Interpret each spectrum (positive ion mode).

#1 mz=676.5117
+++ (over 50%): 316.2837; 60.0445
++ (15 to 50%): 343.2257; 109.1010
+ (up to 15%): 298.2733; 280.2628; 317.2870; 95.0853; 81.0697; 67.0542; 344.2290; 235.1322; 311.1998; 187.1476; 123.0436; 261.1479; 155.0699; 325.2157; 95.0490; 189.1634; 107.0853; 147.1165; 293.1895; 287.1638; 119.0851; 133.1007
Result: Formula candidates: C40H70NO7+ (score 0.54, explains 92%). Top candidate: [M+H]+ of C40H69NO7. If C40H70NO7+: fragment formulas: 343.2257 C22H31O3+, 316.2837 C18H38NO3+, 298.2733 C18H36NO2+, 280.2628 C18H34NO+, 109.1010 C8H13+, 95.0853 C7H11+, 81.0697 C6H9+, 60.0445 C2H6NO+. tR 5.6 min.

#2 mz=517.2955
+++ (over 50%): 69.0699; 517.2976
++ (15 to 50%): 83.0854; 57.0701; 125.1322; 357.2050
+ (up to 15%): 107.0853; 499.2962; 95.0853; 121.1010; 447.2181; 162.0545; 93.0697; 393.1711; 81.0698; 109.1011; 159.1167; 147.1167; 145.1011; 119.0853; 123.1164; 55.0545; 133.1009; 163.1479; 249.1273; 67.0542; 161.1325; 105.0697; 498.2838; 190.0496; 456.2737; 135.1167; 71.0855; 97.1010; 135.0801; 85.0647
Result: Fragments with one fitting formula: 163.1479 C12H19+, 161.1325 C12H17+, 159.1167 C12H15+, 145.1011 C11H13+, 125.1322 C9H17+, 123.1164 C9H15+, 119.0853 C9H11+, 109.1011 C8H13+, 107.0853 C8H11+, 95.0853 C7H11+, 93.0697 C7H9+, 83.0854 C6H11+, 81.0698 C6H9+, 69.0699 C5H9+, 67.0542 C5H7+, 57.0701 C4H9+, 55.0545 C4H7+. Formula candidates: C21H45N2O12+ (score 0.08, explains 90%). tR 5.6 min.

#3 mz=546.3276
+++ (over 50%): 95.0490 [C6H7O+]; 189.1635 [C14H21+]
++ (15 to 50%): 109.0646 [C7H9O+]; 133.1009; 81.0697 [C6H9+]; 119.0854 [C9H11+]; 121.0646 [C8H9O+]; 273.0755 [C15H13O5+]; 105.0697 [C8H9+]; 93.0697 [C7H9+]; 273.1327 [C13H21O6+]; 95.0853 [C7H11+]; 71.0491 [C4H7O+]; 147.1166; 109.1010 [C8H13+]; 377.2312; 241.1060 [C12H17O5+]; 121.1009; 107.0852 [C8H11+]; 145.1010 [C11H13+]
+ (up to 15%): 272.0671 [C15H12O5+•]; 123.1166 [C9H15+]; 135.1165 [C10H15+]; 437.2517 [C24H37O7+]; 111.0802 [C7H11O+]; 139.0388 [C7H7O3+]; 231.0647 [C13H11O4+]; 159.1163 [C12H15+]; 173.1323 [C13H17+]; 187.1477 [C14H19+]; 91.0541 [C7H7+]; 161.1322 [C12H17+]; 69.0698 [C5H9+]; 161.0958 [C11H13O+]; 135.0800 [C9H11O+]; 163.1479 [C12H19+]
Result: Tentative composition C27H48NO10+. This ion alone may not settle the call. tR 5.6 min.

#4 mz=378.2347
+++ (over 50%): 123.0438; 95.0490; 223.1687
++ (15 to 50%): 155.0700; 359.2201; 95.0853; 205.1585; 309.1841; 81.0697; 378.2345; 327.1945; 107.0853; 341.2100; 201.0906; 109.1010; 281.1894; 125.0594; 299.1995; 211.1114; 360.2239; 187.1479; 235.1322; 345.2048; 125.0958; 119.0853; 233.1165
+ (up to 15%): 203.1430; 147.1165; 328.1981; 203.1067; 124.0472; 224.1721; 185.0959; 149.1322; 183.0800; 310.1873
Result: Fragments with one fitting formula: 155.0700 C8H11O3+, 149.1322 C11H17+, 125.0958 C8H13O+, 125.0594 C7H9O2+, 123.0438 C7H7O2+, 119.0853 C9H11+, 109.1010 C8H13+, 107.0853 C8H11+, 95.0853 C7H11+, 95.0490 C6H7O+, 81.0697 C6H9+. tR 5.6 min.

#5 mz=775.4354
+++ (over 50%): 399.2126 [C22H32NaO5+]
++ (15 to 50%): 245.1505 [C14H22NaO2+]; 177.0517 [C8H10NaO3+]
+ (up to 15%): 400.2159; 246.1540
Result: Tentative composition C44H64NaO10+. This ion alone may not settle the call. tR 5.6 min.

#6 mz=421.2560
+++ (over 50%): 123.0438 [C7H7O2+]; 371.2208 [C23H31O4+ (CH6O2 lost)]; 377.2315 [C22H33O5+ (C2H4O lost)]
++ (15 to 50%): 267.1328; 109.1010 [C8H13+]; 95.0490 [C6H7O+]; 403.2479 [C24H35O5+ (H2O lost)]; 119.0853 [C9H11+]; 81.0698 [C6H9+]; 107.0854 [C8H11+]; 155.0701 [C8H11O3+]; 95.0854 [C7H11+]; 189.1635 [C14H21+]; 201.0907 [C13H13O2+]; 249.1848 [C16H25O2+]; 311.1999 [C21H27O2+]; 133.1010; 147.1166; 343.2263 [C22H31O3+ (C2H6O3 lost)]; 329.2103 [C21H29O3+ (C3H8O3 lost)]; 359.2213 [C22H31O4+ (C2H6O2 lost)]; 121.1010; 145.1009 [C11H13+]; 223.1689 [C14H23O2+]; 187.1479 [C14H19+]; 309.1842 [C21H25O2+]
+ (up to 15%): 205.1584 [C14H21O+]; 153.0544 [C8H9O3+]; 69.0699 [C5H9+]; 361.2374 [C22H33O4+ (C2H4O2 lost)]; 372.2245; 255.1372; 105.0697 [C8H9+]; 327.1953 [C21H27O3+ (C3H10O3 lost)]; 235.1317 [C14H19O3+]; 207.1740 [C14H23O+]
Result: Tentative composition C24H37O6+. tR 5.7 min.

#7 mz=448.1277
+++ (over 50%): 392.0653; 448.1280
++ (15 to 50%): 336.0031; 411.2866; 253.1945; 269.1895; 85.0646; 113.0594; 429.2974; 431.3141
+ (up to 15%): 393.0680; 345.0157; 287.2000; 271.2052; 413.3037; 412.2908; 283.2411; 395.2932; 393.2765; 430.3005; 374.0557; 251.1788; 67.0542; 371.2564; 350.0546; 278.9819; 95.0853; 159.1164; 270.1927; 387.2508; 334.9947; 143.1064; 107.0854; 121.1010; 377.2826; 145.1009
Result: Precursor loses C4H8 to 392.0653. Fragments with one fitting formula: 113.0594 C6H9O2+, 85.0646 C5H9O+. Formula candidates: C18H28NO8P2+ (score 0.40, explains 50%). tR 5.7 min.

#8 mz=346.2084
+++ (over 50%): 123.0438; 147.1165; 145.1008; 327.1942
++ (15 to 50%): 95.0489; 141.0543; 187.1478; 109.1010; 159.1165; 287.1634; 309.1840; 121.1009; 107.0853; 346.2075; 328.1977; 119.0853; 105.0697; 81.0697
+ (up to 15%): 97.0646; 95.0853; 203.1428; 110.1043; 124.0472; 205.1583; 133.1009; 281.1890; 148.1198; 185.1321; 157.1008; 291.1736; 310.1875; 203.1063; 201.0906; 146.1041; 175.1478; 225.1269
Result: Tentative composition C21H29O4+. The selected precursor is its M+1 isotope peak. tR 5.7 min.

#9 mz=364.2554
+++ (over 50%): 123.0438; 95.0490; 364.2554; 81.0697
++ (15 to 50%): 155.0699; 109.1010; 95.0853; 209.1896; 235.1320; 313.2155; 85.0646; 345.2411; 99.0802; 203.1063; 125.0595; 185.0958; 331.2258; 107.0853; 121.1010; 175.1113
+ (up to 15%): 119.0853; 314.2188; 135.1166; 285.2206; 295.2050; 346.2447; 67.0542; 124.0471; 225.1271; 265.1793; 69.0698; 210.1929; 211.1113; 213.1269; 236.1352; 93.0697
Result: Tentative composition C22H35O4+. The selected precursor is its M+1 isotope peak. tR 5.7 min.

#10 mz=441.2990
+++ (over 50%): 423.2886 [C28H39O3+ (H2O lost)]; 109.1010 [C8H13+]; 400.2145; 81.0697 [C6H9+]; 277.1066; 399.2130; 217.1582 [C15H21O+]; 267.1738 [C19H23O+]; 95.0853 [C7H11+]; 405.2824
++ (15 to 50%): 175.1114 [C12H15O+]; 269.1890 [C19H25O+]; 423.2465; 107.0853 [C8H11+]; 173.0959 [C12H13O+]; 99.0802 [C6H11O+]; 121.1009; 441.3026 [C28H41O4+ precursor]; 245.1510; 287.1615; 69.0698 [C5H9+]; 177.0519; 71.0855 [C5H11+]; 268.1808 [C19H24O+•]; 145.1010 [C11H13+]; 159.1163 [C12H15+]; 119.0853 [C9H11+]; 181.0854 [C10H13O3+]; 93.0697 [C7H9+]; 157.1009 [C12H13+]; 135.0803 [C9H11O+]; 155.1059 [C9H15O2+]; 123.1165 [C9H15+]; 227.1424 [C16H19O+]; 133.1010; 105.0698 [C8H9+]
Result: Tentative composition C28H41O4+. tR 5.7 min.

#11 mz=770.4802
+++ (over 50%): 377.2313 [C22H33O5+]
++ (15 to 50%): 359.2207 [C22H31O4+]
+ (up to 15%): 378.2347; 134.0598 [C8H8NO+]; 152.0703 [C8H10NO2+]; 223.1689 [C14H23O2+]; 327.1949 [C21H27O3+]; 309.1841 [C21H25O2+]; 123.0438 [C7H7O2+]; 345.2052 [C21H29O4+]; 205.1584 [C14H21O+]; 341.2103 [C22H29O3+]; 155.0699 [C8H11O3+]; 281.1892; 299.1997; 235.1324; 331.2265; 201.0909; 95.0489; 360.2238; 233.1167
Result: Tentative composition C44H68NO10+. This ion alone may not settle the call. tR 5.7 min.

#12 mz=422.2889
+++ (over 50%): 377.2314 [C22H33O5+ (C2H7N lost)]
++ (15 to 50%): 123.0438 [C7H7O2+]; 359.2209 [C22H31O4+ (C2H9NO lost)]; 95.0490 [C6H7O+]; 223.1685 [C14H23O2+]; 81.0698 [C6H9+]; 95.0854 [C7H11+]; 309.1842 [C21H25O2+]; 371.2207; 109.1010 [C8H13+]; 155.0701 [C8H11O3+]; 107.0853 [C8H11+]; 327.1947 [C21H27O3+ (C3H13NO2 lost)]
+ (up to 15%): 119.0853 [C9H11+]; 378.2344; 267.1332; 201.0905 [C13H13O2+]; 205.1584 [C14H21O+]; 345.2046 [C21H29O4+ (C3H11NO lost)]; 133.1010; 121.1009; 147.1165; 341.2104 [C22H29O3+ (C2H11NO2 lost)]; 189.1636 [C14H21+]; 281.1892; 299.2000; 211.1116 [C15H15O+]; 372.2238; 249.1845 [C16H25O2+]; 235.1307; 311.1992 [C21H27O2+]; 187.1479 [C14H19+]; 145.1010 [C11H13+]; 173.0955 [C12H13O+]; 69.0698 [C5H9+]; 125.0594 [C7H9O2+]
Result: C24H40NO5+; most likely C24H36O5 as [M+NH4]+. No structure assigned. tR 5.7 min.

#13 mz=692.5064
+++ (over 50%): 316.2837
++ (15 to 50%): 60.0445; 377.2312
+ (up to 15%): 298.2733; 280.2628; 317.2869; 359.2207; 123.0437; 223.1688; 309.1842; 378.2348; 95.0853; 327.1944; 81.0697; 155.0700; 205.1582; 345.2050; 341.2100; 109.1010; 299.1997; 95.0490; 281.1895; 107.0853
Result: Fragments with one fitting formula: 123.0437 C7H7O2+, 60.0445 C2H6NO+. Formula candidates: C40H70NO8+ (score 0.28, explains 91%). tR 5.7 min.

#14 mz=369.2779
+++ (over 50%): 215.1402; 369.2761 [C25H37O2+ precursor]
++ (15 to 50%): 177.0518; 351.2673 [C25H35O+ (H2O lost)]; 95.0853 [C7H11+]; 81.0697 [C6H9+]; 121.1009
+ (up to 15%): 109.1009 [C8H13+]; 107.0853 [C8H11+]; 229.1564; 159.1164 [C12H15+]; 93.0697 [C7H9+]; 133.1009; 119.0853 [C9H11+]; 147.1164; 216.1437; 135.1165 [C10H15+]; 173.1319 [C13H17+]; 161.1321 [C12H17+]; 123.1166 [C9H15+]; 145.1009 [C11H13+]; 269.2256 [C20H29+]; 149.1322 [C11H17+]; 105.0696 [C8H9+]; 187.1476 [C14H19+]; 163.1477 [C12H19+]; 85.0646 [C5H9O+]; 67.0542 [C5H7+]; 157.1008 [C12H13+]; 111.0801 [C7H11O+]; 201.1632 [C15H21+]; 69.0698 [C5H9+]; 163.1113 [C11H15O+]; 171.1163 [C13H15+]; 199.1476 [C15H19+]; 113.0594 [C6H9O2+]
Result: Composition C25H37O2+; not identified further. tR 5.7 min.

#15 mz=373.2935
+++ (over 50%): 373.2936 [C21H41O5+ precursor]; 269.2663; 81.0697 [C6H9+]; 95.0853 [C7H11+]; 109.1010 [C8H13+]; 123.0438 [C7H7O2+]; 69.0698 [C5H9+]
++ (15 to 50%): 83.0853 [C6H11+]; 71.0854 [C5H11+]; 97.1010 [C7H13+]; 57.0701 [C4H9+]; 268.2630; 67.0542 [C5H7+]; 123.1166 [C9H15+]; 55.0545 [C4H7+]; 119.0853 [C9H11+]; 121.1009; 133.1010; 155.1427 [C10H19O+]; 263.2365 [C18H31O+]; 107.0853 [C8H11+]; 147.1165; 141.1271 [C9H17O+]; 245.2257 [C18H29+]; 111.1166 [C8H15+]; 93.0697 [C7H9+]; 355.2843 [C21H39O4+ (H2O lost)]
+ (up to 15%): 270.2696; 85.1010 [C6H13+]; 161.1322 [C12H17+]; 299.2576 [C18H35O3+ (C3H6O2 lost)]; 135.1165 [C10H15+]; 57.0337 [C3H5O+]; 118.0497; 149.1324 [C11H17+]; 137.1324 [C10H17+]
Result: Composition C21H41O5+; not identified further. tR 5.8 min.

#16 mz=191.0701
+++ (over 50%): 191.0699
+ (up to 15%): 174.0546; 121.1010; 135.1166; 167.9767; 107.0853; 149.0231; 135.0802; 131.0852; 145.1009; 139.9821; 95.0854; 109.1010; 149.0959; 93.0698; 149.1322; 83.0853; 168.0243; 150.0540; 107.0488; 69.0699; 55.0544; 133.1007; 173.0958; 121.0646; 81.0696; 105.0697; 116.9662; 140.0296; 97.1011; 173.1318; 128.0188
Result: Reads as calcium adduct ion (CaC5H15N2O3+). tR 5.6 min.

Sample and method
Organism or sample type: Alternaria
MS platform: Q Exactive
Preparation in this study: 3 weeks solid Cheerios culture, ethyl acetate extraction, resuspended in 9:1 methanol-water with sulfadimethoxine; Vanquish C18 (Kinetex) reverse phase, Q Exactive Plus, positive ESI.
Extract: ethyl acetate
Time: 3 weeks
Method: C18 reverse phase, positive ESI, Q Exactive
Material: fungal culture extract
Study: Chemical and Genetic Fungal Diversity
